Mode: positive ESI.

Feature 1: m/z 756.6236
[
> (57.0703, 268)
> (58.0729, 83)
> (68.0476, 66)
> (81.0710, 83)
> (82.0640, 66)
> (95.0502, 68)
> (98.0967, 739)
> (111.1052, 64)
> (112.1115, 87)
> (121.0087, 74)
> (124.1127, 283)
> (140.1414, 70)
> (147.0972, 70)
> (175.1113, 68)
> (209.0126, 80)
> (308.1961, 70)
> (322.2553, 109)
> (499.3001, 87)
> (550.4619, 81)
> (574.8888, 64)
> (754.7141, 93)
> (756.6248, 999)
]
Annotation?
Fragments with one fitting formula: 124.1127 C8H14N+, 112.1115 C7H14N+, 98.0967 C6H12N+, 57.0703 C4H9+. RT = 27.0 min

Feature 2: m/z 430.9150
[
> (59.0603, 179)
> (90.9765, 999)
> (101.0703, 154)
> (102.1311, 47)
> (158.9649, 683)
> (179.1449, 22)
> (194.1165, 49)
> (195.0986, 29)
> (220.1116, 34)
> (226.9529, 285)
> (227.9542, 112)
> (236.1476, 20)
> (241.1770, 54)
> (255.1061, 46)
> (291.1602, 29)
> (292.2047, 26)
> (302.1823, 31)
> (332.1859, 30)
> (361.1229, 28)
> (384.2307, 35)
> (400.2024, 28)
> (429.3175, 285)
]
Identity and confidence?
Reads as salt cluster ion (C6H6O12Na7+). RT = 27.0 min

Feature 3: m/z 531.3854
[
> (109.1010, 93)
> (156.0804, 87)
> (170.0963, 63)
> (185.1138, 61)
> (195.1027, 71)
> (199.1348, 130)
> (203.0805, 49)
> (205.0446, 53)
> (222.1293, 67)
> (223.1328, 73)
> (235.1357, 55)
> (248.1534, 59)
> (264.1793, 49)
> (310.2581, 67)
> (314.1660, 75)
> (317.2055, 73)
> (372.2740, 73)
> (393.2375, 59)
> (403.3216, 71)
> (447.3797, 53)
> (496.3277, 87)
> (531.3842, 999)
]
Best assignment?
Fragments with one fitting formula: 170.0963 C12H12N+, 156.0804 C11H10N+, 109.1010 C8H13+. RT = 27.0 min

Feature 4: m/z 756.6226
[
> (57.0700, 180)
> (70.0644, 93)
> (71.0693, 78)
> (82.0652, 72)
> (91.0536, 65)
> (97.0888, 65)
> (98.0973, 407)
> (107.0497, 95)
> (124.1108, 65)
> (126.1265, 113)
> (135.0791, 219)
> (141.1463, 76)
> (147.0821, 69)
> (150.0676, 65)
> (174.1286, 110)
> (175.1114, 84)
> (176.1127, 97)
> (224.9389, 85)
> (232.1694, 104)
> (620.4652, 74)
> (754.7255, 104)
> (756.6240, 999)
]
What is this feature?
Fragments with one fitting formula: 107.0497 C7H7O+, 82.0652 C5H8N+, 57.0700 C4H9+. RT = 27.0 min

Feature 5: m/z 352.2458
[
> (69.0696, 66) C5H9+
> (81.0179, 999) CH5O4+
> (82.0193, 78)
> (89.0578, 53)
> (90.9773, 51)
> (91.0536, 45) C7H7+
> (94.0261, 111) C3H5NNaO+
> (95.0231, 44)
> (108.0104, 47)
> (109.0251, 49) C4H6NaO2+
> (122.0585, 49) C5H9NNaO+
> (123.0669, 47)
> (136.0729, 49) C6H11NNaO+
> (150.0885, 116) C7H13NNaO+
> (165.0533, 59)
> (165.1130, 149) C7H17O4+
> (177.0898, 54)
> (192.1028, 69)
> (194.1156, 474) C9H17NNaO2+
> (210.1110, 73) C9H17NNaO3+
> (217.0771, 50)
> (223.1298, 45) C11H20NaO3+
]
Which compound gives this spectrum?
C18H35NNaO4+; most likely C18H35NO4 as [M+Na]+. No structure assigned. RT = 27.0 min.
Structure candidates for C18H35NO4 [M+Na]+, most likely first: CCCCCCCCC1OOC(CCCCCCCC(N)=O)O1 (in silico), p=19%; other, p=81%

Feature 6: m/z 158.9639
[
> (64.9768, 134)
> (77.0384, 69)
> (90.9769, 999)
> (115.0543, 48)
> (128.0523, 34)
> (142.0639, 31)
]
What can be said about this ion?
Reads as inorganic or metal-containing ion. A better scan would help confirm this. RT = 27.0 min

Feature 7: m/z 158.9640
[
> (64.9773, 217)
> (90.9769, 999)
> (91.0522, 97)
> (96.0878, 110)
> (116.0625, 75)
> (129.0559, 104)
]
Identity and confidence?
Reads as inorganic or metal-containing ion. RT = 27.0 min

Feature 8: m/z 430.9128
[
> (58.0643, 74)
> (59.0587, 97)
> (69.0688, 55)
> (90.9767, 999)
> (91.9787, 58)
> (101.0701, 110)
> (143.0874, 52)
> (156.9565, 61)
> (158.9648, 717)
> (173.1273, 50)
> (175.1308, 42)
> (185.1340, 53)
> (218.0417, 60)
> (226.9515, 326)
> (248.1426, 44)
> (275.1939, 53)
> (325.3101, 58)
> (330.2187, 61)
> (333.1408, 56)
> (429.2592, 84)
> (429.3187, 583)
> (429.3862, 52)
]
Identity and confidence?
Reads as inorganic or metal-containing ion. RT = 27.0 min

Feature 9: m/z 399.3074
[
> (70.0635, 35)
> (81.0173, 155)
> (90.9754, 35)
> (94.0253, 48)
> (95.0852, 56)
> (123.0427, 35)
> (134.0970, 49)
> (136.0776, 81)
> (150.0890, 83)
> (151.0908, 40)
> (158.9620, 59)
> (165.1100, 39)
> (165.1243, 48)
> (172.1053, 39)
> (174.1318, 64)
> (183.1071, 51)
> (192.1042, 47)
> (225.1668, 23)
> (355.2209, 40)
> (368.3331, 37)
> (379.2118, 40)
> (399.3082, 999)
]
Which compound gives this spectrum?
Fragments with one fitting formula: 134.0970 C9H12N+, 95.0852 C7H11+. RT = 27.1 min

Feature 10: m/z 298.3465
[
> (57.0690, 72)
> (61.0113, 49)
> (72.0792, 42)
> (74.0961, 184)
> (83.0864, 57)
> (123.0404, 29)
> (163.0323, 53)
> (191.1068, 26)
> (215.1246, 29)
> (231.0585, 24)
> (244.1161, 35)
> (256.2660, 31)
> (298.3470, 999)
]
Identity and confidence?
Composition C20H44N+; not identified further. RT = 27.1 min

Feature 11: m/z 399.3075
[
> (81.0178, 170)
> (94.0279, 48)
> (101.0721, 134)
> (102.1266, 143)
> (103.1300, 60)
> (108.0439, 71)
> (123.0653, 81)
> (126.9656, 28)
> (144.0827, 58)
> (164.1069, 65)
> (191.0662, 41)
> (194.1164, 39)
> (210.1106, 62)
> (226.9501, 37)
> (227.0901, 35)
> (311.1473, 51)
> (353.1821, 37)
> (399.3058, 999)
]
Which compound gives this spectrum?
Fragments with one fitting formula: 164.1069 C10H14NO+, 123.0653 C4H11O4+. RT = 27.1 min

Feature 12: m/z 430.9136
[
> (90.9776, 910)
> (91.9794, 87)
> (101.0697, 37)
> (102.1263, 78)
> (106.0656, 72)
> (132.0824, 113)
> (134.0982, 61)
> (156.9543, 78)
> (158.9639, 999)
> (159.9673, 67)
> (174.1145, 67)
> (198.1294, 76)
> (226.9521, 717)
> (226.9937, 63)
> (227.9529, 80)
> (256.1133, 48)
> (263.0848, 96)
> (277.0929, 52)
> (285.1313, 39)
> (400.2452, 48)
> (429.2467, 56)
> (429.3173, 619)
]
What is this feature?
Reads as salt cluster ion (C6H6O12Na7+). RT = 27.1 min

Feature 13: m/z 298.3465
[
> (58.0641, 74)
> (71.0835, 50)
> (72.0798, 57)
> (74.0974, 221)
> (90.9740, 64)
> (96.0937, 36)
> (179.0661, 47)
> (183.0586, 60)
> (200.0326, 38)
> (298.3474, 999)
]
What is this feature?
C20H44N+; most likely C20H44N as [M]+. No structure assigned. RT = 27.1 min

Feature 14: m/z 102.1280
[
> (46.0647, 20) C2H8N+
> (58.0648, 112) C3H8N+
> (59.0603, 156)
> (60.0632, 27)
> (72.0811, 32) C4H10N+
> (73.0874, 9)
> (74.0960, 194) C4H12N+
> (75.0987, 17)
> (102.1281, 999) C6H16N+ (precursor)
]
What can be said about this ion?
Likely Triethylamine, CCN(CC)CC (C6H15N, [M+H]+). Class: Organonitrogen compounds. RT = 27.1 min.
Structure candidates for C6H15N [M+H]+, most likely first: Triethylamine, CCN(CC)CC, p=74%; other, p=26%

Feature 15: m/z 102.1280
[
> (46.0657, 7)
> (58.0643, 135) C3H8N+
> (59.0598, 96)
> (60.0430, 6)
> (60.0574, 8)
> (60.0635, 12)
> (61.0466, 7)
> (72.0801, 93) C4H10N+
> (74.0963, 220) C4H12N+
> (102.1277, 999) C6H16N+ (precursor)
]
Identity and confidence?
Likely Triethylamine, CCN(CC)CC (C6H15N, [M+H]+). Class: Organonitrogen compounds. RT = 27.1 min.
Structure candidates for C6H15N [M+H]+, most likely first: Triethylamine, CCN(CC)CC, p=73%; other, p=27%

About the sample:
Organism: Pseudomonas aeruginosa
Mass spectrometer: timsTOF Pro
Study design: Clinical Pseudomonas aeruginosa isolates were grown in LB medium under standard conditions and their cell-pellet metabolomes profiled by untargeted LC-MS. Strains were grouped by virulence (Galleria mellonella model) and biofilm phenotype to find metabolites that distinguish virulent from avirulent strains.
Time: grown to OD600 about 2
Extract: methanol
Strain: isolate MHH16798
Method: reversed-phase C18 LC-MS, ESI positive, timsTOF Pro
Medium: LB medium
Material: bacterial cell pellet
Study: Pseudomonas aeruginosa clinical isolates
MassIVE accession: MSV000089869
